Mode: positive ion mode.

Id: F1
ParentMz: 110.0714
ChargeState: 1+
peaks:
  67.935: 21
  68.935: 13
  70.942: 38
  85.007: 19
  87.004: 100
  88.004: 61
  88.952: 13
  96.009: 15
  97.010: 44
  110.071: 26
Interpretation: Ion formula C5H8N3+; adduct and structure open. This scan alone may not settle the call. Some main peaks are unassigned, so the spectrum may be mixed. Retention 4 s.

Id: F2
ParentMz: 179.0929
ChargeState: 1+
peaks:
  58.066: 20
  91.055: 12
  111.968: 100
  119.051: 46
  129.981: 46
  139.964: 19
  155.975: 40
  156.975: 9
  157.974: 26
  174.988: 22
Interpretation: Tentative composition C8H11N4O+. This scan alone may not settle the call. Some main peaks are unassigned, so the spectrum may be mixed. Retention 4 s.

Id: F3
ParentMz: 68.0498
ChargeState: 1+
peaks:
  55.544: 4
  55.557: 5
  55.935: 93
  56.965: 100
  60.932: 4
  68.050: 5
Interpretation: Tentative composition C4H6N+. May be an in-source fragment. Some main peaks are unassigned, so the spectrum may be mixed. Retention 4 s.

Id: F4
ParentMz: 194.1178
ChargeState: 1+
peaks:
  58.066: 16  # C3H8N+
  126.972: 7
  131.953: 5
  135.044: 53  # C8H7O2+ (loss of C3H9N)
  136.050: 5
  149.961: 13
  170.976: 6
  172.977: 9
  188.925: 14
  194.118: 100  # C11H16NO2+ (precursor)
Interpretation: Likely formula C11H15NO2 ([M+H]+, ion C11H16NO2+). Retention 4 s.

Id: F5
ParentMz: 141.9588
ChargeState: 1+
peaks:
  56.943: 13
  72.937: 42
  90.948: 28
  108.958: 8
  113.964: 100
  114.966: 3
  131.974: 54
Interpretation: Reads as inorganic or metal-containing ion. Retention 6 s.

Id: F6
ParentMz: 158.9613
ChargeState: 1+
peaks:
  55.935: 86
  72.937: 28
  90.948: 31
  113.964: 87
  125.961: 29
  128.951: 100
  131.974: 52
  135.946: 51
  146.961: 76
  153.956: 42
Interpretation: Reads as inorganic or metal-containing ion. Retention 6 s.

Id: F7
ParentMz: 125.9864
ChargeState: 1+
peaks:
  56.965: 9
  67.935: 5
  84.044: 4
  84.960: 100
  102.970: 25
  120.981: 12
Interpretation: Likely calcium adduct ion: CaC3H4NO2+. Retention 7 s.

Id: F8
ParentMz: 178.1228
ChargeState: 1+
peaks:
  58.066: 20  # C3H8N+
  88.022: 6
  91.054: 15  # C7H7+ (loss of C4H9NO)
  119.049: 51  # C8H7O+ (loss of C3H9N)
  120.053: 5
  141.961: 3
  155.975: 14
  172.955: 7
  174.988: 8
  178.123: 100  # C11H16NO+ (precursor)
Interpretation: Ion formula C11H16NO+; adduct and structure open. This scan alone may not settle the call. Retention 7 s.
Ranked candidates for C11H16NO [M]+: (2-formylphenyl)methyl-trimethylazanium, C[N+](C)(C)Cc1ccccc1C=O (0.25); (3-formylphenyl)methyl-trimethylazanium, C[N+](C)(C)Cc1cccc(C=O)c1 (0.20); trimethyl(phenacyl)azanium, C[N+](C)(C)CC(=O)c1ccccc1 (0.09); other (0.46)

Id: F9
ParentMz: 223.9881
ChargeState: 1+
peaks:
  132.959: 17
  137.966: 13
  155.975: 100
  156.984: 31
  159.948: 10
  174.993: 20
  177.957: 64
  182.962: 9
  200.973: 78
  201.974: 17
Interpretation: Reads as inorganic or metal-containing ion. Retention 7 s.

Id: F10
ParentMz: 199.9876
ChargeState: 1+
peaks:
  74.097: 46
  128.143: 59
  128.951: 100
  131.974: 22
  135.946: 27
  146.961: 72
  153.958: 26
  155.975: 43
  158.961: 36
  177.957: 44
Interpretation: Reads as inorganic or metal-containing ion. This scan alone may not settle the call. Retention 7 s.

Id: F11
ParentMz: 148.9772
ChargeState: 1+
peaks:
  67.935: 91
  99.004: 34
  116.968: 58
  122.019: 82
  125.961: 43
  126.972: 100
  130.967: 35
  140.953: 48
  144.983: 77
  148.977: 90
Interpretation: Reads as inorganic or metal-containing ion. Retention 7 s.

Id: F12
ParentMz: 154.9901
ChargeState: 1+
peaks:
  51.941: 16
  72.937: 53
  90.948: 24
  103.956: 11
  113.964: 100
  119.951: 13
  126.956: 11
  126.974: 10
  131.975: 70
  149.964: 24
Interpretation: Reads as inorganic or metal-containing ion. Retention 8 s.

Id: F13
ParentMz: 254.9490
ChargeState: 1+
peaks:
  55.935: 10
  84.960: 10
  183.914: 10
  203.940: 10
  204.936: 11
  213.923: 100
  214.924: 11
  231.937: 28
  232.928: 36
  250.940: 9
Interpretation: Reads as inorganic or metal-containing ion. Retention 8 s.

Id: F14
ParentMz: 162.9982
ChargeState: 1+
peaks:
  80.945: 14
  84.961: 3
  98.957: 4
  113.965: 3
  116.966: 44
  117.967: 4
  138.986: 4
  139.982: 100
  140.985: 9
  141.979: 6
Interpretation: Reads as inorganic or metal-containing ion. Retention 8 s.

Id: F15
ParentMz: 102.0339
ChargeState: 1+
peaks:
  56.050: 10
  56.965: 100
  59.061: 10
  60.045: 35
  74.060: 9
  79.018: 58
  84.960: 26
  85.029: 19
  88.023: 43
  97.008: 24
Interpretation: Unknown. Retention 9 s.

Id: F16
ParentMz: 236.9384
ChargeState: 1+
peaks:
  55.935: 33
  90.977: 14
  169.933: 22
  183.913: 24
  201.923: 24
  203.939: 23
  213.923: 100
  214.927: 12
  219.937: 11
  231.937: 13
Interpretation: Reads as inorganic or metal-containing ion. Retention 10 s.

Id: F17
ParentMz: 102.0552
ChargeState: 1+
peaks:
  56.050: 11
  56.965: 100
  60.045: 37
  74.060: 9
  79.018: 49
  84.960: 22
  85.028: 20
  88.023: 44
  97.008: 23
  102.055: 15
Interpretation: Tentative composition C4H8NO2+. Some main peaks are unassigned, so the spectrum may be mixed. Retention 10 s.

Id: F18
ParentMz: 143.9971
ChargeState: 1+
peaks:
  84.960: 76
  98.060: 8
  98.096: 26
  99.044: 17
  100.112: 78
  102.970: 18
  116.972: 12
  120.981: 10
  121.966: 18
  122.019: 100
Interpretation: Reads as inorganic or metal-containing ion. This scan alone may not settle the call. Retention 11 s.

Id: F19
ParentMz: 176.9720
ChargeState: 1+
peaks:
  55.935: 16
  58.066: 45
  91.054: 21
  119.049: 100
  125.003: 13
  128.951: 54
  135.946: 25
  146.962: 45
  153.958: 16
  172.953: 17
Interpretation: Reads as inorganic or metal-containing ion. Retention 11 s.

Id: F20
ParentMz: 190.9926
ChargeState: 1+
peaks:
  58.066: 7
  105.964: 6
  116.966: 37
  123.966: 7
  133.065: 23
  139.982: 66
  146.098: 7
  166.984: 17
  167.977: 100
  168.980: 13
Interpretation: Reads as inorganic or metal-containing ion. Retention 11 s.

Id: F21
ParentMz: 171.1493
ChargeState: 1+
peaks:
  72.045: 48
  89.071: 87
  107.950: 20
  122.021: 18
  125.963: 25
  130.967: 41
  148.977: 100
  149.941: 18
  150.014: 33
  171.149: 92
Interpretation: Tentative composition C9H19N2O+. Some main peaks are unassigned, so the spectrum may be mixed. Retention 13 s.

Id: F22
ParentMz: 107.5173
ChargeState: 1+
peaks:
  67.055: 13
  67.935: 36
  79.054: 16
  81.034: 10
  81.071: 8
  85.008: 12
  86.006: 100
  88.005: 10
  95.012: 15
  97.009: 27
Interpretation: Unassigned. Retention 14 s.

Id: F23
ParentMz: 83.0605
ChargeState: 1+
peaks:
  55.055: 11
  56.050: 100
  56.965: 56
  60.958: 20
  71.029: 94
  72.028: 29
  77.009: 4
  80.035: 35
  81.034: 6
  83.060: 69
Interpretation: Ion formula C4H7N2+; adduct and structure open. This scan alone may not settle the call. Some main peaks are unassigned, so the spectrum may be mixed. Retention 14 s.

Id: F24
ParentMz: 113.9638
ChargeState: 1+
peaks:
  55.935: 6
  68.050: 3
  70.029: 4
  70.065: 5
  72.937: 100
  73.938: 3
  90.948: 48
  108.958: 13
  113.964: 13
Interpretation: Likely iron adduct ion: FeC2H4NO+. Retention 14 s.

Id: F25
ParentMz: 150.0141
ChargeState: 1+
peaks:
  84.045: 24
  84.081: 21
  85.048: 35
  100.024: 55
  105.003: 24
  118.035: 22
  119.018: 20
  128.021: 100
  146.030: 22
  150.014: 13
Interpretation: Unknown. Retention 17 s.

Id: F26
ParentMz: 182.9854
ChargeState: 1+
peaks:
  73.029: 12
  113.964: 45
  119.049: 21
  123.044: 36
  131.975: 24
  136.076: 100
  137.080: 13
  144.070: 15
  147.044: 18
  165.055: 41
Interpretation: Likely iron adduct ion: FeC5H7N2O2+. This scan alone may not settle the call. Retention 17 s.

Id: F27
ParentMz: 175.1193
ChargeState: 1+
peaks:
  60.056: 38
  70.065: 100  # C4H8N+
  113.071: 61  # C5H9N2O+ (loss of CH6N2O)
  114.055: 12  # C5H8NO2+ (loss of CH7N3)
  115.087: 21  # C5H11N2O+ (loss of CH4N2O)
  116.071: 47  # C5H10NO2+ from *CCCC(N)C(=O)O
  130.098: 15  # C5H12N3O+ (loss of CH3NO)
  158.092: 13  # C6H12N3O2+ (loss of NH3)
  159.076: 98
  175.119: 48  # C6H15N4O2+ (precursor)
Interpretation: Likely Arginine, NC(N)=NCCCC(N)C(=O)O (C6H14N4O2, [M+H]+). Retention 18 s.
Ranked candidates for C6H14N4O2 [M+H]+: Arginine, NC(N)=NCCCC(N)C(=O)O (0.88); other (0.12)

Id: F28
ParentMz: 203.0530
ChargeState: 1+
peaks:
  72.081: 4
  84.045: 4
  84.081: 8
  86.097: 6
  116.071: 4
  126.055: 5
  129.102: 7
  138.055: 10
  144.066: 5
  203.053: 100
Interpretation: Low-mass fragments fit 84.045 C4H6NO+. Retention 18 s.

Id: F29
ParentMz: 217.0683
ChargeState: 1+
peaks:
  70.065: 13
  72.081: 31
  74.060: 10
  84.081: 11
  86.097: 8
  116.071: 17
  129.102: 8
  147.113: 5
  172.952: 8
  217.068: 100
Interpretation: Low-mass fragments fit 74.060 C3H8NO+, 70.065 C4H8N+. Retention 18 s.

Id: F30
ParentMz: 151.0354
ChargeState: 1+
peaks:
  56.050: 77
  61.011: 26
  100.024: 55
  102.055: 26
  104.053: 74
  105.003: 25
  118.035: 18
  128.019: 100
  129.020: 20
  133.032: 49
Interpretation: No confident match or formula. Retention 19 s.

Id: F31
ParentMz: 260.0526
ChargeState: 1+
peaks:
  72.081: 14  # C4H10N+
  84.081: 33  # C5H10N+
  86.097: 100  # C5H12N+
  129.102: 33
  130.050: 14  # C5H8NO3+
  130.087: 26  # C6H12NO2+
  147.077: 21
  147.113: 33
  232.060: 17
  260.053: 49  # C8H15KNO6+ (precursor)
Interpretation: Tentative composition C8H15KNO6+. Another ion of the same compound would help confirm this. Retention 20 s.

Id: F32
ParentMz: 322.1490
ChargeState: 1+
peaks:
  60.081: 2  # C3H10N+
  73.029: 4  # C3H5O2+
  104.107: 2  # C5H14NO+
  142.948: 13
  148.133: 10  # C7H18NO2+
  218.139: 16  # C10H20NO4+
  219.142: 2
  232.154: 4  # C11H22NO4+ (loss of C2H2O4)
  262.128: 6  # C11H20NO6+ (loss of C2H4O2)
  322.149: 100  # C13H24NO8+ (precursor)
Interpretation: Tentative composition C13H24NO8+. Retention 20 s.

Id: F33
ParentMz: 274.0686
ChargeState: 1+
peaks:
  70.065: 35  # C4H8N+
  72.081: 21  # C4H10N+
  84.081: 38  # C5H10N+
  129.102: 34
  130.087: 20  # C6H12NO2+
  147.113: 20
  159.028: 100  # C6H7O5+
  162.050: 15
  175.119: 16
  274.066: 15  # C9H17KNO6+ (precursor)
Interpretation: Tentatively Methyl 2-acetamido-2-deoxy-glucopyranoside, COC1OC(CO)C(O)C(O)C1NC(C)=O or a related isomer (C9H17NO6, [M+K]+). Another ion of the same compound would help confirm this. Retention 20 s.

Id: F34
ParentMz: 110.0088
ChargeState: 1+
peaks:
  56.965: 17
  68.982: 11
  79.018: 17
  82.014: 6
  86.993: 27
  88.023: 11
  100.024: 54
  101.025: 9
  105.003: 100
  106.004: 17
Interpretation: Likely magnesium adduct ion: MgC3H4NO2+. Retention 21 s.

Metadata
Sample origin: Mus musculus
Acquired on: Q-Exactive
Preparation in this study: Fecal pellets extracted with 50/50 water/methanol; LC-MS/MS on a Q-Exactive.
This injection: setting: In chamber; latitude and longitude as deposited: 32.84 N, 117.26 W; medium: high-fat diet; time: collection 4; treatment: intermittent hypoxia (IHH); dose: 8 weeks; cage: 2; material: feces; genotype: LDLR knockout; extract: 50/50 water/methanol
Project: Mouse Fecal Metabolites
Repository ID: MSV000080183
